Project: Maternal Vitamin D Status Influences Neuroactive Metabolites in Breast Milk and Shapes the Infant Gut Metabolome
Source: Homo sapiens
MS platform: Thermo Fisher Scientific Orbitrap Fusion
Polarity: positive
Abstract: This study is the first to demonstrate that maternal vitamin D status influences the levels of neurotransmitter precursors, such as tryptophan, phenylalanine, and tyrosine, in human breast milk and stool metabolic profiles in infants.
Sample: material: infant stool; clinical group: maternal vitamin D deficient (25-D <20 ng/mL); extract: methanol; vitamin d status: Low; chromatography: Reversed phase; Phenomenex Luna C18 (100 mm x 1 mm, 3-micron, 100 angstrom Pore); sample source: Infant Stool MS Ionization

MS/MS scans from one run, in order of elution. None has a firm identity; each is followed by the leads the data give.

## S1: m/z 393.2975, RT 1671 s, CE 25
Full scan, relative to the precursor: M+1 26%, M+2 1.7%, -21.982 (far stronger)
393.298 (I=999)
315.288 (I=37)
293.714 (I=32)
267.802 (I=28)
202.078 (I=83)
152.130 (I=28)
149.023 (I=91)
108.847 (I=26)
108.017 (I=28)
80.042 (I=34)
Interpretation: Tentative composition C22H42NaO4+. This scan alone may not settle the call.

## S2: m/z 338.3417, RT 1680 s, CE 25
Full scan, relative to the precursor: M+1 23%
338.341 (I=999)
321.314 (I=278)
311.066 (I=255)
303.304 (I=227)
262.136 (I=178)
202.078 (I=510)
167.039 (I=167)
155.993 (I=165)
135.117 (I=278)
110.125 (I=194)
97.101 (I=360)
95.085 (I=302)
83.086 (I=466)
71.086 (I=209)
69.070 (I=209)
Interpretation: Ion formula C22H44NO+; adduct and structure open. Estimated probability 0.96.
Peaks:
- 69.070 C5H9+
- 71.086 C5H11+
- 83.086 C6H11+
- 95.085 C7H11+
- 97.101 C7H13+
- 135.117 C10H15+
- 303.304 C22H39+ (H2O + NH3 lost)
- 338.341 C22H44NO+ (precursor)

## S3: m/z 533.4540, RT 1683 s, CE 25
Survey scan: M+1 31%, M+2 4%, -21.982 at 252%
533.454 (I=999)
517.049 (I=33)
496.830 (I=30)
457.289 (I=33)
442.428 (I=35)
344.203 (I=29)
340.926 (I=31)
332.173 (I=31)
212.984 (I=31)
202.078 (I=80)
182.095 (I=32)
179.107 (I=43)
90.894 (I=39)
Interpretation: Ion formula C32H62NaO4+; adduct and structure open. Another ion of the same compound would help confirm this.

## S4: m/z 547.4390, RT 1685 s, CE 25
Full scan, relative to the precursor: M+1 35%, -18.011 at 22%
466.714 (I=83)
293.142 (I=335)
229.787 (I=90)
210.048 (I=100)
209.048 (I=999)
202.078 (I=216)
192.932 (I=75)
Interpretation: Candidate ion formulas, none certain: C31H63O5S+ (score 0.21, explains 63%). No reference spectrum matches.

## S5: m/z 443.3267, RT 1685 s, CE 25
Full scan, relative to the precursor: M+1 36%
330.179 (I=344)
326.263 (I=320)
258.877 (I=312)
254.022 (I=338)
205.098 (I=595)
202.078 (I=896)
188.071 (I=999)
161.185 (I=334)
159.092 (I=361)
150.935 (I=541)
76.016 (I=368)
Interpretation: Likely formula C27H42N2O3 ([M+H]+, ion C27H43N2O3+). Estimated probability 0.72.
Chance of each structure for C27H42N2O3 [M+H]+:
- C16:0 N-Acyl Tryptophan, CCCCCCCCCCCCCCCC(=O)NC(Cc1c[nH]c2ccccc12)C(=O)O (37%)
- something else (63%)
Peaks:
- 159.092 C10H11N2+
- 188.071 C11H10NO2+
- 205.098 C11H13N2O2+

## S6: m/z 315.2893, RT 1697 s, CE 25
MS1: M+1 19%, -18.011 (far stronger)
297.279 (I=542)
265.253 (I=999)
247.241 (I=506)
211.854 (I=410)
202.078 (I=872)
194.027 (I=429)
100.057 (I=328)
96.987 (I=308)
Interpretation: Ion formula C19H39O3+; adduct and structure open. Much of the strong signal is not assigned to this ion.

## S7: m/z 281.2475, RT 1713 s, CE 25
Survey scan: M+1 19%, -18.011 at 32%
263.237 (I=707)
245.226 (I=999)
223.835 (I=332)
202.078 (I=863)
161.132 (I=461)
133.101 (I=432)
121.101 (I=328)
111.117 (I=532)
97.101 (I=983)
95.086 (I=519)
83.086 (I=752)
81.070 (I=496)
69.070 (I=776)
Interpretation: Likely formula C18H32O2 ([M+H]+, ion C18H33O2+). Estimated probability 0.74.
Chance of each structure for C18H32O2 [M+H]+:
- 1-oxacyclononadec-8-en-2-one, O=C1CCCCCC=CCCCCCCCCCCO1 (11%)
- something else (89%)
Peaks:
- 69.070 C5H9+
- 81.070 C6H9+
- 83.086 C6H11+ (C12H22O2 lost)
- 95.086 C7H11+ (C11H22O2 lost)
- 97.101 C7H13+ (C11H20O2 lost)
- 111.117 C8H15+ (C10H18O2 lost)
- 121.101 C9H13+ (C9H20O2 lost)
- 133.101 C10H13+ (C8H20O2 lost)
- 245.226 C18H29+ (2 H2O lost)
- 263.237 C18H31O+ (H2O lost)

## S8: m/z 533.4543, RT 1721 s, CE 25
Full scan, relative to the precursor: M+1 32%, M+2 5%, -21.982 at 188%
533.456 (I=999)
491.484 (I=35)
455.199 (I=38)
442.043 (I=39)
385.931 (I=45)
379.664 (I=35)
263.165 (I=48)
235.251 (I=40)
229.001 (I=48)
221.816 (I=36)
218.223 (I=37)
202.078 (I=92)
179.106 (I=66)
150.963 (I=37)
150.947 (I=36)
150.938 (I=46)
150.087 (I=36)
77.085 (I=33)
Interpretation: Ion formula C32H62NaO4+; adduct and structure open. Another ion of the same compound would help confirm this.

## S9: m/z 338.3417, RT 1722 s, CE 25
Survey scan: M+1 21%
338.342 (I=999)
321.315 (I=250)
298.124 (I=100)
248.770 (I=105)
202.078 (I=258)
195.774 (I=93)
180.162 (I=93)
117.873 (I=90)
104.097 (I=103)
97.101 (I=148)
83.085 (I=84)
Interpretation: Tentative composition C22H44NO+.

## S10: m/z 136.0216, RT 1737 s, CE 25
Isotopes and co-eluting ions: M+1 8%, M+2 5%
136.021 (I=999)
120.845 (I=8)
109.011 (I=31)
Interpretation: Ion formula C7H6NS+; adduct and structure open. This scan alone may not settle the call. Estimated probability 0.98.
Peaks:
- 109.011 C6H5S+ (HCN lost)
- 136.021 C7H6NS+ (precursor)

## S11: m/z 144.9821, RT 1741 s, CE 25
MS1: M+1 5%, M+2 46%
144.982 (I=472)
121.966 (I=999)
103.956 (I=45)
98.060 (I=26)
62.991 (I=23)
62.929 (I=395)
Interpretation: Likely inorganic or metal-containing ion. Estimated probability 0.80.

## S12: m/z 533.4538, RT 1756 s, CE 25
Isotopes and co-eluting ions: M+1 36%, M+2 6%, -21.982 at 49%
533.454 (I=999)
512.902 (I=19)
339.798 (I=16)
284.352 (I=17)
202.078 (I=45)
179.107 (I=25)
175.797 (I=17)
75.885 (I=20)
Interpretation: Ion formula C32H62NaO4+; adduct and structure open. Another ion of the same compound would help confirm this.

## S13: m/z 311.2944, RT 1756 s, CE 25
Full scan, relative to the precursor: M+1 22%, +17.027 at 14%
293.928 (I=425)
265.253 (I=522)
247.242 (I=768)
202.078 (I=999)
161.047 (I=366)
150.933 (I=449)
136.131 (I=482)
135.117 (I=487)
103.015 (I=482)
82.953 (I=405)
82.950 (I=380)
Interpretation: Tentative composition C20H39O2+. Much of the strong signal is not assigned to this ion.

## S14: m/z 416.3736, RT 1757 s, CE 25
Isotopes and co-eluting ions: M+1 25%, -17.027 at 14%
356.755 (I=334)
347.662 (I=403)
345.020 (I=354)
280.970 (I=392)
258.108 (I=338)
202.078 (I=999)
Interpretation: Tentative composition C24H50NO4+. Much of the strong signal is not assigned to this ion.

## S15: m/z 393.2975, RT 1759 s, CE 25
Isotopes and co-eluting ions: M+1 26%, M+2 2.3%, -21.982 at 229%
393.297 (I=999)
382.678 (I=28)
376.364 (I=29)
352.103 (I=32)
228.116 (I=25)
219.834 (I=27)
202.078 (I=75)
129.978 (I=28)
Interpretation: Ion formula C22H42NaO4+; adduct and structure open. Another ion of the same compound would help confirm this.

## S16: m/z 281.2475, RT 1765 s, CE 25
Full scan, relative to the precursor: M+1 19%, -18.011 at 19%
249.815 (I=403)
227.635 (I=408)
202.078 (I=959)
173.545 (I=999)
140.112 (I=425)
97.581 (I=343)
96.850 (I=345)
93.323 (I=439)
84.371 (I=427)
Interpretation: Tentative composition C18H33O2+. Much of the strong signal is not assigned to this ion.

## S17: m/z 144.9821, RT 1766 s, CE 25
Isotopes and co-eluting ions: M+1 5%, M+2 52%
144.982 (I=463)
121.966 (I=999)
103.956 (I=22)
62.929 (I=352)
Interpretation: Likely inorganic or metal-containing ion. Estimated probability 0.80.

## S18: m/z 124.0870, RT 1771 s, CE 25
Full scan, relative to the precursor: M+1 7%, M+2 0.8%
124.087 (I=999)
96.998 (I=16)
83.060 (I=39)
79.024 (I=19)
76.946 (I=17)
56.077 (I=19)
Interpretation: Ion formula C6H10N3+; adduct and structure open.

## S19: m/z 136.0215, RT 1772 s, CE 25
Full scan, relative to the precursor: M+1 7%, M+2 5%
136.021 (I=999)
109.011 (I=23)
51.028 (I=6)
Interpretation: Ion formula C7H6NS+; adduct and structure open. This scan alone may not settle the call. Estimated probability 0.98.
Peaks:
- 109.011 C6H5S+ (HCN lost)
- 136.021 C7H6NS+ (precursor)

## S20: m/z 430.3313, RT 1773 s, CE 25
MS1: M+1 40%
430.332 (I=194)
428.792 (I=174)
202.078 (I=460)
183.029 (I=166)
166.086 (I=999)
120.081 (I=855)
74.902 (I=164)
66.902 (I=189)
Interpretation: Tentative composition C27H44NO3+. Estimated probability 0.89.
Peaks:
- 120.081 C8H10N+
- 166.086 C9H12NO2+
- 430.332 C27H44NO3+ (precursor)

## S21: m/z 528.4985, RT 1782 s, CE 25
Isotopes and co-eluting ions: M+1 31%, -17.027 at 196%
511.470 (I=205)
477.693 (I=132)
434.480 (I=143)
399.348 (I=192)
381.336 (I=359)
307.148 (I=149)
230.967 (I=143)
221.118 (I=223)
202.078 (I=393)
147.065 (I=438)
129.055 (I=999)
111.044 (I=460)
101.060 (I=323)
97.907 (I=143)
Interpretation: Likely formula C32H62O4 ([M+NH4]+, ion C32H66NO4+). Estimated probability 0.83.
Chance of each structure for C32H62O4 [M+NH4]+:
- ditridecyl hexanedioate, CCCCCCCCCCCCCOC(=O)CCCCC(=O)OCCCCCCCCCCCCC (28%)
- 6-hexacosoxy-6-oxohexanoic acid, CCCCCCCCCCCCCCCCCCCCCCCCCCOC(=O)CCCCC(=O)O (4%)
- 1-O-dodecyl 6-O-tetradecyl hexanedioate, CCCCCCCCCCCCCCOC(=O)CCCCC(=O)OCCCCCCCCCCCC (4%)
- bis(11-methyldodecyl) hexanedioate, CC(C)CCCCCCCCCCOC(=O)CCCCC(=O)OCCCCCCCCCCC(C)C (4%)
- something else (60%)
Peaks:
- 101.060 C5H9O2+
- 111.044 C6H7O2+
- 129.055 C6H9O3+
- 147.065 C6H11O4+
- 399.348 C24H47O4+ (C8H19N lost)
- 511.470 C32H63O4+ (NH3 lost)

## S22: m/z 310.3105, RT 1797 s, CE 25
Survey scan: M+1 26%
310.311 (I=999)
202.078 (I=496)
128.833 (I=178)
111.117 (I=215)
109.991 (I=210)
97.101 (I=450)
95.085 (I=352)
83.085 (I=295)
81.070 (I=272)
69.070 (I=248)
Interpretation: Ion formula C20H40NO+; adduct and structure open. Estimated probability 0.91.
Peaks:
- 69.070 C5H9+
- 81.070 C6H9+
- 83.085 C6H11+
- 95.085 C7H11+
- 97.101 C7H13+
- 111.117 C8H15+ (C12H25NO lost)
- 310.311 C20H40NO+ (precursor)
